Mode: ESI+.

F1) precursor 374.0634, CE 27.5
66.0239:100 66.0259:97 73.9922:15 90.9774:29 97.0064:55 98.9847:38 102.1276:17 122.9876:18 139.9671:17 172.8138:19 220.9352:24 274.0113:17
Likely inorganic or metal-containing ion. A better scan would help confirm this. Confidence 0.78. tR 6.6 min.

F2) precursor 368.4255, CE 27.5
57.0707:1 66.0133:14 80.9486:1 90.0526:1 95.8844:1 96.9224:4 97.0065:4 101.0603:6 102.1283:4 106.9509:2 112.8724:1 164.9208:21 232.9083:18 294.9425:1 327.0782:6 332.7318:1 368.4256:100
Tentative composition C25H54N+. tR 6.6 min.

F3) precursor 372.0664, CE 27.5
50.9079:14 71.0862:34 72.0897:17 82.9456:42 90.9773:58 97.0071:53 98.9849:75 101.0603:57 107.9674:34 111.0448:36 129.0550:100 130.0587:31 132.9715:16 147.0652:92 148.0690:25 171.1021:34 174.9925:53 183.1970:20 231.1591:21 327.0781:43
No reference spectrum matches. Formula: undetermined. By mass alone: 111.0448 C6H7O2+, 101.0603 C5H9O2+, 71.0862 C5H11+. The spectrum may be mixed. tR 6.6 min.

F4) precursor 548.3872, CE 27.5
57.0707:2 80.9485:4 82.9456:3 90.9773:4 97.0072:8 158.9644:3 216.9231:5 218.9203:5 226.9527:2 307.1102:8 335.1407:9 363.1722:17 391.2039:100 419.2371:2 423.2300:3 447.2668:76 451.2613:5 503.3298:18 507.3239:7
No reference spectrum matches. Tentative formulas, best first: C32H55NO4P+ (score 0.35, explains 64%). Neutral losses: C2H7N to 503.3298. tR 6.6 min.

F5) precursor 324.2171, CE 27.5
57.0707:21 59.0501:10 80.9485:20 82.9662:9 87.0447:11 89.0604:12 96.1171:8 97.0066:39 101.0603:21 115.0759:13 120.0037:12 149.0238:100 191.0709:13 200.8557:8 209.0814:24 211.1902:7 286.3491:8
C18H30NO4+; most likely C18H26O4 as [M+NH4]+. No structure assigned. Class: Benzene and substituted derivatives. Confidence 0.73. tR 6.7 min.
Chance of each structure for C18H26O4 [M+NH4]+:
  2-O-heptyl 1-O-propyl benzene-1,2-dicarboxylate, CCCCCCCOC(=O)c1ccccc1C(=O)OCCC: 0.16
  CCCOC(=O)c1ccccc1C(=O)OC(C(C)C)C(C)C: 0.06
  4-O-heptyl 1-O-propyl benzene-1,4-dicarboxylate, CCCCCCCOC(=O)c1ccc(C(=O)OCCC)cc1: 0.05
  3-O-heptyl 1-O-propyl benzene-1,3-dicarboxylate, CCCCCCCOC(=O)c1cccc(C(=O)OCCC)c1: 0.03
  other: 0.70
Annotated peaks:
  57.0707 C4H9+
  59.0501 C3H7O+
  87.0447 C4H7O2+
  101.0603 C5H9O2+
  115.0759 C6H11O2+
  149.0238 C8H5O3+ (loss of C10H25NO)
  209.0814 C11H13O4+ (loss of C7H17N)

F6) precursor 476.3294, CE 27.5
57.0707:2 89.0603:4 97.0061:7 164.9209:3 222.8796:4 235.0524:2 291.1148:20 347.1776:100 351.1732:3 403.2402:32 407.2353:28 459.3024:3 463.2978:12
[M+NH4]+ of C28H43O3P; best candidate, uncertain: bis(2,4-ditert-butylphenyl) hydrogen phosphite, CC(C)(C)c1ccc(OP(O)Oc2ccc(C(C)(C)C)cc2C(C)(C)C)c(C(C)(C)C)c1. Class: Benzene and substituted derivatives. Confidence 0.57. tR 6.7 min.
Chance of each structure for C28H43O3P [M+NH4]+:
  bis(2,4-ditert-butylphenyl) hydrogen phosphite, CC(C)(C)c1ccc(OP(O)Oc2ccc(C(C)(C)C)cc2C(C)(C)C)c(C(C)(C)C)c1: 0.57
  other: 0.43
Annotated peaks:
  97.0061 CH6O3P+
  291.1148 C16H20O3P+ (loss of C12H27N)
  347.1776 C20H28O3P+ (loss of C8H19N)
  403.2402 C24H36O3P+ (loss of C4H11N)

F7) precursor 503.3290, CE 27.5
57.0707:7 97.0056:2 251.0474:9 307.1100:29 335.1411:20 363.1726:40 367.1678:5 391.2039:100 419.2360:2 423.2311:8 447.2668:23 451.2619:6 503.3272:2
[M+H]+ of C30H47O4P; best candidate, uncertain: bis(2,4-ditert-butylphenyl) ethyl phosphate, CCOP(=O)(Oc1ccc(C(C)(C)C)cc1C(C)(C)C)Oc1ccc(C(C)(C)C)cc1C(C)(C)C. Class: Organic phosphoric acids and derivatives. Confidence 0.66. tR 6.7 min.
Chance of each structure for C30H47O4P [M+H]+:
  bis(2,4-ditert-butylphenyl) ethyl phosphate, CCOP(=O)(Oc1ccc(C(C)(C)C)cc1C(C)(C)C)Oc1ccc(C(C)(C)C)cc1C(C)(C)C: 0.66
  other: 0.34
Annotated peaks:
  57.0707 C4H9+
  251.0474 C12H12O4P+
  307.1100 C16H20O4P+ (loss of C14H28)
  335.1411 C18H24O4P+ (loss of C12H24)
  363.1726 C20H28O4P+ (loss of C10H20)
  391.2039 C22H32O4P+ (loss of C8H16)
  447.2668 C26H40O4P+ (loss of C4H8)
  503.3272 precursor

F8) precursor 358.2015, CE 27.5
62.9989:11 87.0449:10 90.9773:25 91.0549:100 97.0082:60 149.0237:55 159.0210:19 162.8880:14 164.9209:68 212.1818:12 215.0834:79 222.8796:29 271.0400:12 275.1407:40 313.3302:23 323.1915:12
Tentative composition C21H28NO4+. A better scan would help confirm this. Much of the strong signal is not assigned to this ion. tR 6.7 min.

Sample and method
Sample origin: Homo sapiens
Mass spectrometer: Thermo Q Exactive Orbitrap
Sample metadata: extract: hexane phase; strain: TERT-hWA; method: hexane phase; reversed phase C18; positive mode; material: Adipocyte spheroids; time: day 12; treatment: adipogenic differentiation cocktail
Study: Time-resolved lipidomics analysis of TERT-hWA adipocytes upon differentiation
